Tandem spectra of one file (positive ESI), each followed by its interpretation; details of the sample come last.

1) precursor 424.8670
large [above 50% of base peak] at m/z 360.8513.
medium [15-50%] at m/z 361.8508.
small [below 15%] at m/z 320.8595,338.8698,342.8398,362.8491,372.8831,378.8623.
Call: Reads as inorganic or metal-containing ion. Elutes at 2557 s.

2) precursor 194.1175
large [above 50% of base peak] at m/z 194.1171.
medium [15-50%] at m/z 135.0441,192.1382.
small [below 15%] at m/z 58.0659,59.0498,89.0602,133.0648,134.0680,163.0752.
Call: Ion C11H16NO2+, likely [M+H]+ of C11H15NO2; structure open. Elutes at 2594 s.
Peak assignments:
- m/z 58.0659 C3H8N+ (loss of C8H8O2)
- m/z 59.0498 C3H7O+ (loss of C8H9NO)
- m/z 133.0648 C9H9O+ (loss of C2H7NO)
- m/z 135.0441 C8H7O2+ (loss of C3H9N)
- m/z 163.0752 C10H11O2+ (loss of CH5N)
- m/z 194.1171 precursor
Ranked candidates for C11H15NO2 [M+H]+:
- 3,4-Methylenedioxy-N-methylamphetamine (MDMA), CNC(C)Cc1ccc2c(c1)OCO2: 0.44
- 1,3-Benzodioxolylbutanamine, CCC(N)Cc1ccc2c(c1)OCO2: 0.04
- something else: 0.52

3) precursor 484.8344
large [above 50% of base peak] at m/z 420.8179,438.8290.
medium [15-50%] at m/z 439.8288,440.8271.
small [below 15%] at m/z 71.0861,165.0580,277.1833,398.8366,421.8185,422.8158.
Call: Reads as inorganic or metal-containing ion. Elutes at 2602 s.

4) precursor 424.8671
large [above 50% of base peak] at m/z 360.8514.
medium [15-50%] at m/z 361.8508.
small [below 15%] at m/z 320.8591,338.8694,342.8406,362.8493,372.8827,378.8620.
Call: Reads as inorganic or metal-containing ion. Elutes at 2583 s.

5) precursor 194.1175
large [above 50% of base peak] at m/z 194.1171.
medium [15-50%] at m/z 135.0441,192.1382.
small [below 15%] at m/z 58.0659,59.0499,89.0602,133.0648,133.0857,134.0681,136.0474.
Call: Ion C11H16NO2+, likely [M+H]+ of C11H15NO2; structure open. Elutes at 2568 s.
Peak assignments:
- m/z 58.0659 C3H8N+ (loss of C8H8O2)
- m/z 59.0499 C3H7O+ (loss of C8H9NO)
- m/z 133.0648 C9H9O+ (loss of C2H7NO)
- m/z 135.0441 C8H7O2+ (loss of C3H9N)
- m/z 194.1171 precursor
Ranked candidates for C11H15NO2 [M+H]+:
- 3,4-Methylenedioxy-N-methylamphetamine (MDMA), CNC(C)Cc1ccc2c(c1)OCO2: 0.44
- 1,3-Benzodioxolylbutanamine, CCC(N)Cc1ccc2c(c1)OCO2: 0.04
- something else: 0.52

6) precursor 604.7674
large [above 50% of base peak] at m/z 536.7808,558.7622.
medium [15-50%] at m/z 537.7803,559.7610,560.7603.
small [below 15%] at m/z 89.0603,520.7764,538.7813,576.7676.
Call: Reads as inorganic or metal-containing ion. Elutes at 2576 s.

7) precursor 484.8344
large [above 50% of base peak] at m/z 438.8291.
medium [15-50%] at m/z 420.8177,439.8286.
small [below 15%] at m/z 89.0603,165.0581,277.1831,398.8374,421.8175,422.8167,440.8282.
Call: Reads as inorganic or metal-containing ion. Elutes at 2537 s.

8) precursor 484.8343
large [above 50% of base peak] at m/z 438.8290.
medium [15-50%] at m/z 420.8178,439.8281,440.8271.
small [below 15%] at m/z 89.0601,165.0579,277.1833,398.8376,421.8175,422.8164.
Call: Reads as inorganic or metal-containing ion. Elutes at 2576 s.

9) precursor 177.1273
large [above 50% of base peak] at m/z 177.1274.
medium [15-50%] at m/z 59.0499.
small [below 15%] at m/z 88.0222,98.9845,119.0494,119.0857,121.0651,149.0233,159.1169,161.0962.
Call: Ion C12H17O+, likely [M+H]+ of C12H16O; structure open. Elutes at 2542 s.
Peak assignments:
- m/z 59.0499 C3H7O+ (loss of C9H10)
- m/z 119.0494 C8H7O+ (loss of C4H10)
- m/z 119.0857 C9H11+ (loss of C3H6O)
- m/z 121.0651 C8H9O+ (loss of C4H8)
- m/z 159.1169 C12H15+ (loss of H2O)
- m/z 161.0962 C11H13O+ (loss of CH4)
- m/z 177.1274 precursor

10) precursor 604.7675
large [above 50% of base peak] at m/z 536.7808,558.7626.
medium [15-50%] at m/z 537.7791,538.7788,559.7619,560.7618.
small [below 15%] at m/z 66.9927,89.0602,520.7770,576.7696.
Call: Reads as inorganic or metal-containing ion. Elutes at 2589 s.

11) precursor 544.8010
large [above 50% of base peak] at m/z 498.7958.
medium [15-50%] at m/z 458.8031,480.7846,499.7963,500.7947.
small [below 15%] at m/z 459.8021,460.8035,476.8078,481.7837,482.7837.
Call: Reads as inorganic or metal-containing ion. Elutes at 2604 s.

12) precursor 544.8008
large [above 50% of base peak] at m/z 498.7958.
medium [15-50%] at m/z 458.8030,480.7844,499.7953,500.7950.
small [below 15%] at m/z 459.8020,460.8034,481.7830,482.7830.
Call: Reads as inorganic or metal-containing ion. Elutes at 2591 s.

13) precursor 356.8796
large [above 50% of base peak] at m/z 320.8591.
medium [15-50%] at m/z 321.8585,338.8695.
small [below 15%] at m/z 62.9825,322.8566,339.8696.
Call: Reads as inorganic or metal-containing ion. Elutes at 2552 s.

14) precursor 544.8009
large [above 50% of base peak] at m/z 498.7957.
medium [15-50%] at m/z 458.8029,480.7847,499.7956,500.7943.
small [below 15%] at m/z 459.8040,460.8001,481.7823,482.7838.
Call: Reads as inorganic or metal-containing ion. Elutes at 2578 s.

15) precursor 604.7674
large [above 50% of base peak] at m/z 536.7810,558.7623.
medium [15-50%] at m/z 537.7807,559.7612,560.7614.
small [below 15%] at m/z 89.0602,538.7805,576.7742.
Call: Reads as inorganic or metal-containing ion. Elutes at 2602 s.

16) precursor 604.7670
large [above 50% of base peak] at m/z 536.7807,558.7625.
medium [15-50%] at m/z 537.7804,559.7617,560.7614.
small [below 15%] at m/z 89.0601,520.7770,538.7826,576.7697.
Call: Reads as inorganic or metal-containing ion. Elutes at 2550 s.

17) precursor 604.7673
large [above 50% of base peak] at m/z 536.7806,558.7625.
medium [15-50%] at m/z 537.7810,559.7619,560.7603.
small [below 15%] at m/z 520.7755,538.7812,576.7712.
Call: Reads as inorganic or metal-containing ion. Elutes at 2534 s.

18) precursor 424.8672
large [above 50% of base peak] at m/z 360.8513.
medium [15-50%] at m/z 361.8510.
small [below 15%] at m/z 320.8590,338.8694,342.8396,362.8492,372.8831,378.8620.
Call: Reads as inorganic or metal-containing ion. Elutes at 2596 s.

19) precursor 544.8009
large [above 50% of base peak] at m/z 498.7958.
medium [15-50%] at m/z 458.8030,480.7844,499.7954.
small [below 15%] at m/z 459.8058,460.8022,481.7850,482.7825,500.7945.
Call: Reads as inorganic or metal-containing ion. Elutes at 2552 s.

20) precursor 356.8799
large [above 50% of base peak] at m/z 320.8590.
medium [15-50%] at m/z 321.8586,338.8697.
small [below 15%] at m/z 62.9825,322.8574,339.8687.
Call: Reads as inorganic or metal-containing ion. Elutes at 2591 s.

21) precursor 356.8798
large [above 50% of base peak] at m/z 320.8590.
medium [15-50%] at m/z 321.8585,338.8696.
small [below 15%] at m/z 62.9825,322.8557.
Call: Reads as inorganic or metal-containing ion. Elutes at 2539 s.

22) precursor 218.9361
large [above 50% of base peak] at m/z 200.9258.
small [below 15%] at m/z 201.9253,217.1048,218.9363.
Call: Reads as inorganic or metal-containing ion. Elutes at 2586 s.

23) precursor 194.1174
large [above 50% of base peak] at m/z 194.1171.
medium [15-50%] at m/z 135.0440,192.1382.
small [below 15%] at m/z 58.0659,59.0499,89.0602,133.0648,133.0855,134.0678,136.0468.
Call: Ion C11H16NO2+, likely [M+H]+ of C11H15NO2; structure open. Elutes at 2555 s.
Peak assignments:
- m/z 58.0659 C3H8N+ (loss of C8H8O2)
- m/z 59.0499 C3H7O+ (loss of C8H9NO)
- m/z 133.0648 C9H9O+ (loss of C2H7NO)
- m/z 135.0440 C8H7O2+ (loss of C3H9N)
- m/z 194.1171 precursor
Ranked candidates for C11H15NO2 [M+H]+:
- 3,4-Methylenedioxy-N-methylamphetamine (MDMA), CNC(C)Cc1ccc2c(c1)OCO2: 0.44
- 1,3-Benzodioxolylbutanamine, CCC(N)Cc1ccc2c(c1)OCO2: 0.06
- something else: 0.50

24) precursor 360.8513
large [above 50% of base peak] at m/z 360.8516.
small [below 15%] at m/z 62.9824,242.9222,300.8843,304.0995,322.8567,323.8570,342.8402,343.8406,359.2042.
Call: Reads as inorganic or metal-containing ion. Elutes at 2589 s.

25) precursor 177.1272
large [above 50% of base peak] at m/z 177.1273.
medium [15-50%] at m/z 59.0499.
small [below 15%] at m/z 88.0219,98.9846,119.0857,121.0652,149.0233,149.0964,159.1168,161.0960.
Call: Ion C12H17O+, likely [M+H]+ of C12H16O; structure open. Elutes at 2568 s.
Peak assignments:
- m/z 59.0499 C3H7O+ (loss of C9H10)
- m/z 119.0857 C9H11+ (loss of C3H6O)
- m/z 121.0652 C8H9O+ (loss of C4H8)
- m/z 149.0964 C10H13O+ (loss of C2H4)
- m/z 159.1168 C12H15+ (loss of H2O)
- m/z 161.0960 C11H13O+ (loss of CH4)
- m/z 177.1273 precursor

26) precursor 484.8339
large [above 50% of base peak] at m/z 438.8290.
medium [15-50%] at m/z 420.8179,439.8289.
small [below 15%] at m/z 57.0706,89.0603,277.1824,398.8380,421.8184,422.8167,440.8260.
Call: Reads as inorganic or metal-containing ion. Elutes at 2550 s.

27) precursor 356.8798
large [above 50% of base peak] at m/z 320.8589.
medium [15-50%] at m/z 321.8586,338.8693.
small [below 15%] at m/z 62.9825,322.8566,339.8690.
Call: Reads as inorganic or metal-containing ion. Elutes at 2565 s.

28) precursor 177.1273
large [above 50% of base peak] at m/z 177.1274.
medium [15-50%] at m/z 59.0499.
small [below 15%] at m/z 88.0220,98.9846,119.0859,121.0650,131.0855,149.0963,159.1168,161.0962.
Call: Ion C12H17O+, likely [M+H]+ of C12H16O; structure open. Elutes at 2594 s.
Peak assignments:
- m/z 59.0499 C3H7O+ (loss of C9H10)
- m/z 119.0859 C9H11+ (loss of C3H6O)
- m/z 121.0650 C8H9O+ (loss of C4H8)
- m/z 131.0855 C10H11+ (loss of C2H6O)
- m/z 149.0963 C10H13O+ (loss of C2H4)
- m/z 159.1168 C12H15+ (loss of H2O)
- m/z 161.0962 C11H13O+ (loss of CH4)
- m/z 177.1274 precursor

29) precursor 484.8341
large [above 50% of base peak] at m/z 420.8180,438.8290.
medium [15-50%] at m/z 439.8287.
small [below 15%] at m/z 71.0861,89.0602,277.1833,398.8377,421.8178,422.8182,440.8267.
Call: Reads as inorganic or metal-containing ion. Elutes at 2589 s.

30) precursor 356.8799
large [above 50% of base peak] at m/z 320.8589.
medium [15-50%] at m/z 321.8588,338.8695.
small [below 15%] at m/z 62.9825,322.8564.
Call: Reads as inorganic or metal-containing ion. Elutes at 2604 s.

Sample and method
Sample origin: Thalassiosira weissflogii
Acquired on: Q Exactive Plus
Treatment: hydrogen peroxide hydrolysis (3% H2O2, 50 C, 8 h)
Material: mannose-rich polymer (slime)
Data set: Cut slime Mannose partlial hydrolysis 1-10dilution LC-MS HILIC Orbitrap pos+neg MSMStop5
Tags: polysaccharide, mild acid hydrolysis, Mannose, H2O2 hydrolysis
